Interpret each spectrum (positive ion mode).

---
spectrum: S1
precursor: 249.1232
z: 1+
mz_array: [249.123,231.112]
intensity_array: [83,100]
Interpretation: Ion C13H17N2O3+, likely [M+H]+ of C13H16N2O3; structure open. A better scan would help confirm this. Eluted at 2.4 min.
Peak formulas, by exact mass: m/z 231.112 C13H15N2O2+ (H2O lost); m/z 249.123 C13H17N2O3+ precursor

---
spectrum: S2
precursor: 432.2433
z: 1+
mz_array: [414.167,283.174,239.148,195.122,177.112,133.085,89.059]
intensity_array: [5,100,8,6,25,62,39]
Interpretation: Tentative composition C17H38NO11+. Eluted at 2.8 min.
Structure candidates for C17H34O11 [M+NH4]+, most likely first: OCCOCCOCCOCCOCCOCCOC1OCC(O)C(O)C1O (in silico), p=9%; O=C(O)OCCOCCOCCOCCOCCOCCOCCOCCO, p=8%; OCCOCCOCCOCCOCCOCCOC1OC(CO)C(O)C1O (in silico), p=4%; not listed, p=79%
Peak formulas, by exact mass: m/z 89.059 C4H9O2+; m/z 177.112 C8H17O4+; m/z 195.122 C8H19O5+; m/z 239.148 C10H23O6+ (C7H15NO5 lost); m/z 283.174 C12H27O7+ (C5H11NO4 lost)

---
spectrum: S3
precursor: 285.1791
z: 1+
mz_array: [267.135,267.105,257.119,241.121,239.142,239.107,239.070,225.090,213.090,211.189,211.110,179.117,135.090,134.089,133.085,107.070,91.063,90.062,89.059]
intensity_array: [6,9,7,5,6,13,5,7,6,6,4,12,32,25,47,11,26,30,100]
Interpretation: Low-mass fragments fit 107.070 C4H11O3+, 89.059 C4H9O2+. Often a marker: 89.059 (polyethylene glycol unit); isomers are possible. Eluted at 2.6 min.

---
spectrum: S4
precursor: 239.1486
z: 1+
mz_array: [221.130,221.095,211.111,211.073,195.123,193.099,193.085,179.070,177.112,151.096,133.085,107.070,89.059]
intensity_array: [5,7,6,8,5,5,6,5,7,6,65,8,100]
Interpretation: Tentatively pentaethylene glycol, OCCOCCOCCOCCOCCO or a related isomer (C10H22O6, [M+H]+). Eluted at 2.7 min.
Structure candidates for C10H22O6 [M+H]+, most likely first: pentaethylene glycol, OCCOCCOCCOCCOCCO, p=43%; not listed, p=57%
Peak formulas, by exact mass: m/z 89.059 C4H9O2+ (C6H14O4 lost); m/z 107.070 C4H11O3+ (C6H12O3 lost); m/z 151.096 C6H15O4+ (C4H8O2 lost); m/z 177.112 C8H17O4+ (C2H6O2 lost); m/z 195.123 C8H19O5+ (C2H4O lost)

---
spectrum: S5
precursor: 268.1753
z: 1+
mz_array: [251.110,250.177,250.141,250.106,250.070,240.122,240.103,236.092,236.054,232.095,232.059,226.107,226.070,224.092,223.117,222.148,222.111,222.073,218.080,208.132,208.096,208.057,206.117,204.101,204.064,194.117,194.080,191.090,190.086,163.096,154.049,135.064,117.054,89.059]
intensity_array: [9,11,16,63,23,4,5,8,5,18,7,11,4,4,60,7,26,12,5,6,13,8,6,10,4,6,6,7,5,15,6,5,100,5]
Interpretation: Ion C11H26NO6+, likely [M+NH4]+ of C11H22O6; structure open. Likely class: Carboxylic acids and derivatives. A better scan would help confirm this. Eluted at 2.6 min.
Peak formulas, by exact mass: m/z 89.059 C4H9O2+ (C7H17NO4 lost); m/z 117.054 C5H9O3+ (C6H17NO3 lost); m/z 135.064 C5H11O4+ (C6H15NO2 lost); m/z 163.096 C7H15O4+ (C4H11NO2 lost); m/z 191.090 C8H15O5+ (C3H11NO lost); m/z 223.117 C9H19O6+ (C2H7N lost)

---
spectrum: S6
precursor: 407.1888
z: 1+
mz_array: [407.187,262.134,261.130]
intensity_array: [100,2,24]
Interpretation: Ion C16H32NaO10+, likely [M+Na]+ of C16H32O10; structure open. Eluted at 2.7 min.
Structure candidates for C16H32O10 [M+Na]+, most likely first: CC1OC(OCCOCCOCCOCCOCCO)C(O)C(O)C1O (in silico), p=11%; not listed, p=89%
Peak formulas, by exact mass: m/z 261.130 C10H22NaO6+ (C6H10O4 lost); m/z 407.187 C16H32NaO10+ precursor

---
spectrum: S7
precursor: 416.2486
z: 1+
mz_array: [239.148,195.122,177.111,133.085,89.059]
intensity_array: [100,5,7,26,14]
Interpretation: Ion C17H38NO10+, likely [M+NH4]+ of C17H34O10; structure open. Eluted at 2.4 min.
Peak formulas, by exact mass: m/z 89.059 C4H9O2+; m/z 177.111 C8H17O4+; m/z 195.122 C8H19O5+; m/z 239.148 C10H23O6+ (C7H15NO4 lost)

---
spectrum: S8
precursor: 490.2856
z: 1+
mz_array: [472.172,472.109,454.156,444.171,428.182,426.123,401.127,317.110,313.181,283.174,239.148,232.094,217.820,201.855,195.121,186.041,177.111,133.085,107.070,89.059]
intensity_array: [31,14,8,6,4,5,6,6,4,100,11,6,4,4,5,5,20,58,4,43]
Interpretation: Tentative composition C20H44NO12+. This spectrum alone may not be enough to confirm it. Eluted at 2.5 min.
Peak formulas, by exact mass: m/z 89.059 C4H9O2+; m/z 107.070 C4H11O3+; m/z 177.111 C8H17O4+; m/z 195.121 C8H19O5+; m/z 239.148 C10H23O6+; m/z 283.174 C12H27O7+

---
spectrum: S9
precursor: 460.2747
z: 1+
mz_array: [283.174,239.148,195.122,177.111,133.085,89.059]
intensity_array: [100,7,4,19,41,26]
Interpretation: Tentative composition C19H42NO11+. Eluted at 2.8 min.
Structure candidates for C19H38O11 [M+NH4]+, most likely first: O=C(O)CCOCCOCCOCCOCCOCCOCCOCCOCCO, p=12%; OCCOCCOCCOCCOCCOCCOC1CC(CO)C(O)C(O)C1O (in silico), p=5%; not listed, p=83%
Peak formulas, by exact mass: m/z 89.059 C4H9O2+; m/z 177.111 C8H17O4+; m/z 195.122 C8H19O5+; m/z 239.148 C10H23O6+; m/z 283.174 C12H27O7+ (C7H15NO4 lost)

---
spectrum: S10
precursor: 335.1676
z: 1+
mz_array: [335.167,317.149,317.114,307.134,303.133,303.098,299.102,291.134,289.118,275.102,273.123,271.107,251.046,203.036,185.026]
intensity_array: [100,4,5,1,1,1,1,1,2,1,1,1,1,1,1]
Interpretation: The ion is C13H28NaO8+. Another ion of the same compound would help confirm this. Eluted at 2.5 min.

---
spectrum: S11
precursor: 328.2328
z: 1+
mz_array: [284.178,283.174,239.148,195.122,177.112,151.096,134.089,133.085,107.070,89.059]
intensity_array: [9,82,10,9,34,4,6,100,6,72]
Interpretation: Ion C14H34NO7+, likely [M+NH4]+ of C14H30O7; structure open. Likely class: Organooxygen compounds. Eluted at 2.6 min.
Structure candidates for C14H30O7 [M+NH4]+, most likely first: CCOCCOCCOCCOCCOCCOCCO, p=61%; not listed, p=39%
Peak formulas, by exact mass: m/z 89.059 C4H9O2+; m/z 107.070 C4H11O3+; m/z 151.096 C6H15O4+ (C8H19NO3 lost); m/z 177.112 C8H17O4+ (C6H17NO3 lost); m/z 195.122 C8H19O5+ (C6H15NO2 lost); m/z 239.148 C10H23O6+ (C4H11NO lost); m/z 283.174 C12H27O7+ (C2H7N lost)

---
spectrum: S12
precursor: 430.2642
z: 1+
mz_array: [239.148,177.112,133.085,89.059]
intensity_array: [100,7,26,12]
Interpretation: Tentative composition C18H40NO10+. Another ion of the same compound would help confirm this. Eluted at 2.7 min.
Peak formulas, by exact mass: m/z 89.059 C4H9O2+; m/z 177.112 C8H17O4+; m/z 239.148 C10H23O6+ (C8H17NO4 lost)

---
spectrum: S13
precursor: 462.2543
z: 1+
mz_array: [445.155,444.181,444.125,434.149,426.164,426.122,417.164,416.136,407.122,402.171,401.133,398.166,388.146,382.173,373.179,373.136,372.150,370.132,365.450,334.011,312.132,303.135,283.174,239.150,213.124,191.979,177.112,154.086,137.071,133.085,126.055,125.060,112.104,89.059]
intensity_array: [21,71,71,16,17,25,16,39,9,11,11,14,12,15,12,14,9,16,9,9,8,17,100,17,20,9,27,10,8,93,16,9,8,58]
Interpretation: The ion is C18H40NO12+. A better scan would help confirm this. Eluted at 2.5 min.

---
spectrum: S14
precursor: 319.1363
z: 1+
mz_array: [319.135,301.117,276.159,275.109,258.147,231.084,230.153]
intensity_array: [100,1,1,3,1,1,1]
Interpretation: Reads as calcium adduct ion (CaC12H27N2O3S+). Eluted at 2.5 min.

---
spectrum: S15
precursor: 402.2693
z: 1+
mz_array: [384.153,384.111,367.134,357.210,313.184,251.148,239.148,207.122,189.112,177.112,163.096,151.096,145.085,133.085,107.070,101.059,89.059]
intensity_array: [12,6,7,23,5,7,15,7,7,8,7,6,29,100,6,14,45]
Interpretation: Ion C17H40NO9+, likely [M+NH4]+ of C17H36O9; structure open. Eluted at 2.8 min.
Peak formulas, by exact mass: m/z 89.059 C4H9O2+; m/z 101.059 C5H9O2+; m/z 107.070 C4H11O3+; m/z 145.085 C7H13O3+; m/z 151.096 C6H15O4+; m/z 163.096 C7H15O4+; m/z 177.112 C8H17O4+; m/z 189.112 C9H17O4+; m/z 207.122 C9H19O5+ (C8H21NO4 lost); m/z 239.148 C10H23O6+ (C7H17NO3 lost); m/z 313.184 C13H29O8+ (C4H11NO lost); m/z 357.210 C15H33O9+ (C2H7N lost)

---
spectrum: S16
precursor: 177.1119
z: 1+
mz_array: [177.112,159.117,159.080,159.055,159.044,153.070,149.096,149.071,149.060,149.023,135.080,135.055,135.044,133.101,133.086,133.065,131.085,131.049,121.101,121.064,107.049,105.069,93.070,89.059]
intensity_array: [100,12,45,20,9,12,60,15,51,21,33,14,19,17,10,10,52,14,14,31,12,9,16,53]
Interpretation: The ion is C8H17O4+. Eluted at 2.7 min.

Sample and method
Source given for the study: environmental samples
MS platform: LTQ Orbitrap Elite
Method: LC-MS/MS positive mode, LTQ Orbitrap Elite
Latitude and longitude as deposited: 32.63 N, 117.14 W
Material: seawater or river water
Extract: PPL solid-phase extraction
Setting: surf zone
Dataset: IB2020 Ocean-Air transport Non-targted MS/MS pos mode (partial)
